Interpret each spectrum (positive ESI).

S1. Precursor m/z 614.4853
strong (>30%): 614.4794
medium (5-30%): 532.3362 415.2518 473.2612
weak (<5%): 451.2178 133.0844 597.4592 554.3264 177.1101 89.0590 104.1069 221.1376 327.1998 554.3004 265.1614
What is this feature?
Tentative composition C31H68NO10+. A better scan would help confirm this. RT = 1.9 min

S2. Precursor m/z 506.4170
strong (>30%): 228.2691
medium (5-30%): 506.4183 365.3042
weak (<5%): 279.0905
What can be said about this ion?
Tentative composition C31H56NO4+. A better scan would help confirm this. (p = 0.69). RT = 1.9 min.
Fragment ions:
- 228.2691 C15H34N+
- 365.3042 C23H41O3+
- 506.4183 precursor

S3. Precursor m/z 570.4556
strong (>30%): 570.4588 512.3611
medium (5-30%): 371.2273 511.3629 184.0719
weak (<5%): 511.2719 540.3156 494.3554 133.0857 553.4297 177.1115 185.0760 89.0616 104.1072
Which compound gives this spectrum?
C29H64NO9+; most likely C29H60O9 as [M+NH4]+. No structure assigned. RT = 1.9 min

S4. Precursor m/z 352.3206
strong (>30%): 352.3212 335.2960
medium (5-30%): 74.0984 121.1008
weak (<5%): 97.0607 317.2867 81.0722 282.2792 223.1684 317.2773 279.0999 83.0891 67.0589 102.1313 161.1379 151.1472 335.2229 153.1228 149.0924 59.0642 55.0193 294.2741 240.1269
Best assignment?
Tentative composition C22H42NO2+. A better scan would help confirm this. (p = 0.68). RT = 2.1 min.
Fragment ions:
- 121.1008 C9H13+
- 151.1472 C11H19+
- 223.1684 C14H23O2+
- 282.2792 C18H36NO+ loss of C4H6O
- 335.2960 C22H39O2+ loss of NH3
- 352.3212 precursor

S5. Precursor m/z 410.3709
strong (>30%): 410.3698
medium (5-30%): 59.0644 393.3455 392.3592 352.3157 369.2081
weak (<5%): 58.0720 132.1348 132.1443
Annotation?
Precursor loses NH3 to 393.3455, H2O to 392.3592. No confident formula. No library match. RT = 2.1 min

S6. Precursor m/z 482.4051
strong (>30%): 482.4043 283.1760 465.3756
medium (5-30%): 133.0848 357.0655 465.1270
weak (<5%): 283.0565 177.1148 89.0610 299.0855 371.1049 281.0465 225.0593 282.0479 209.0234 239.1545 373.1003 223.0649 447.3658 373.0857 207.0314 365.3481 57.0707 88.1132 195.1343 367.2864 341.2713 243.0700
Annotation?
C25H56NO7+; most likely C25H52O7 as [M+NH4]+. No structure assigned. A better scan would help confirm this. (p = 0.87). RT = 2.1 min.
Fragment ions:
- 283.1760 C12H27O7+
- 447.3658 C25H51O6+ loss of H2O + NH3
- 465.3756 C25H53O7+ loss of NH3
- 482.4043 precursor
Structure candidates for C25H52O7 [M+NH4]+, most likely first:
- CCCCCCCCCCCCCOCCOCCOCCOCCOCCOCCO (0.23)
- CCCCCCCCCCCC(C)OCCOCCOCCOCCOCCOCCO (in silico) (0.04)
- other (0.73)

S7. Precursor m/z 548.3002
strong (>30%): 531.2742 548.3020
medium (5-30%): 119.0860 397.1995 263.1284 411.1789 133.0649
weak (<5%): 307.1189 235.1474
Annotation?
C33H42NO6+; most likely C33H38O6 as [M+NH4]+. No structure assigned. (p = 0.90). RT = 2.1 min.
Fragment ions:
- 119.0860 C9H11+
- 133.0649 C9H9O+
- 263.1284 C15H19O4+
- 397.1995 C24H29O5+
- 411.1789 C24H27O6+
- 531.2742 C33H39O6+ loss of NH3
- 548.3020 precursor

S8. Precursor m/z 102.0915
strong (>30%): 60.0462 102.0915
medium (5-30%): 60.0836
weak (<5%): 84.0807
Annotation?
Tentative composition C5H12NO+. RT = 2.2 min

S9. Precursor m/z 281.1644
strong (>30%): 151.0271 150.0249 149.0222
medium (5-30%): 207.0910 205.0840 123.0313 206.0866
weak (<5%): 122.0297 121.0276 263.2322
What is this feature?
Tentative composition C16H23O4+. What was isolated is the M+2 isotope of that ion. RT = 2.3 min

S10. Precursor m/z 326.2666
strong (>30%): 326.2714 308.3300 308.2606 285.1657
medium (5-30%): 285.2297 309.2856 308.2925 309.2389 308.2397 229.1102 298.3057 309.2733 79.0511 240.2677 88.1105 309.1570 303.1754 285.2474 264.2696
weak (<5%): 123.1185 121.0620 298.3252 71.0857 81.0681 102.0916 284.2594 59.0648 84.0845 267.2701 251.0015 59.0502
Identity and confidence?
Tentative composition C19H36NO3+. A better scan would help confirm this. RT = 2.3 min

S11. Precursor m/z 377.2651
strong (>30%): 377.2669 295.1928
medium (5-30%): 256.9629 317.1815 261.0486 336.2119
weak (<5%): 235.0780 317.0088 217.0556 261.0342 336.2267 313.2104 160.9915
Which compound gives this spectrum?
Composition C21H38NaO4+; not identified further. Another ion of the same compound would help confirm this. RT = 2.3 min

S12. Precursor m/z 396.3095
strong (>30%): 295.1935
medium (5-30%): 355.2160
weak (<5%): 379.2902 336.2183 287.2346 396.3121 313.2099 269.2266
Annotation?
Tentative composition C23H42NO4+. A better scan would help confirm this. Much of the strong signal is not assigned to this ion. RT = 2.3 min

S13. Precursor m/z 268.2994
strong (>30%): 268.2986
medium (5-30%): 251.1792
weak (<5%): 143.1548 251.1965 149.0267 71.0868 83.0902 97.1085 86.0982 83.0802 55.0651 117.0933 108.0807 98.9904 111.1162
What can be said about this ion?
Tentative composition C18H38N+. A better scan would help confirm this. RT = 2.3 min

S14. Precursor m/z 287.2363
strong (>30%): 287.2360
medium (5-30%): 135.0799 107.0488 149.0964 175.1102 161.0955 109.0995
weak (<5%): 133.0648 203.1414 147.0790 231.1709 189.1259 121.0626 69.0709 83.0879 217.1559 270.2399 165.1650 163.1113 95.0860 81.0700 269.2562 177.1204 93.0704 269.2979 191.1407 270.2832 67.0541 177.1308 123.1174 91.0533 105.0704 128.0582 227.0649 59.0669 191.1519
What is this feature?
C20H31O+; most likely C20H30O as [M+H]+. No structure assigned. (p = 0.86). RT = 2.3 min.
Fragment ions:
- 69.0709 C5H9+
- 81.0700 C6H9+
- 95.0860 C7H11+
- 107.0488 C7H7O+
- 133.0648 C9H9O+
- 135.0799 C9H11O+
- 147.0790 C10H11O+
- 149.0964 C10H13O+
- 161.0955 C11H13O+
- 163.1113 C11H15O+
- 175.1102 C12H15O+
- 189.1259 C13H17O+ loss of C7H14
- 203.1414 C14H19O+ loss of C6H12
- 287.2360 precursor

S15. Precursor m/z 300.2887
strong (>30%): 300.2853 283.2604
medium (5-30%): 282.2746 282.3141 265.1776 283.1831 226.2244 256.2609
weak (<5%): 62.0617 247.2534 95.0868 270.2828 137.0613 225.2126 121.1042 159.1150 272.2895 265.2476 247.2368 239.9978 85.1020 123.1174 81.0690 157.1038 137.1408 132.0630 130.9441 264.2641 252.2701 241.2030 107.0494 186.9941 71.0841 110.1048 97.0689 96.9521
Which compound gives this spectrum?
Precursor loses NH3 to 283.2604. Fragments with one fitting formula: 85.1020 C6H13+. No confident formula. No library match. RT = 2.3 min

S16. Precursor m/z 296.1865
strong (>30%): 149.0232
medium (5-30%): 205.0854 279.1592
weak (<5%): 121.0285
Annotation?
[M+NH4]+ of C16H22O4; a weak lead is Dibutyl phthalate, CCCCOC(=O)c1ccccc1C(=O)OCCCC or something close to it. Likely class: Benzene and substituted derivatives. (p = 0.53). RT = 2.3 min.
Fragment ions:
- 149.0232 C8H5O3+
- 279.1592 C16H23O4+ loss of NH3
Structure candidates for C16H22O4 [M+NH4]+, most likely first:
- Dibutyl phthalate, CCCCOC(=O)c1ccccc1C(=O)OCCCC (0.53)
- Diisobutyl phthalate, CC(C)COC(=O)c1ccccc1C(=O)OCC(C)C (0.03)
- other (0.44)

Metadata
Organism: Mus musculus
This injection: treatment: high-fat diet; time: 16 weeks of age; strain: C57BL/6; material: dorsal root ganglia
Title: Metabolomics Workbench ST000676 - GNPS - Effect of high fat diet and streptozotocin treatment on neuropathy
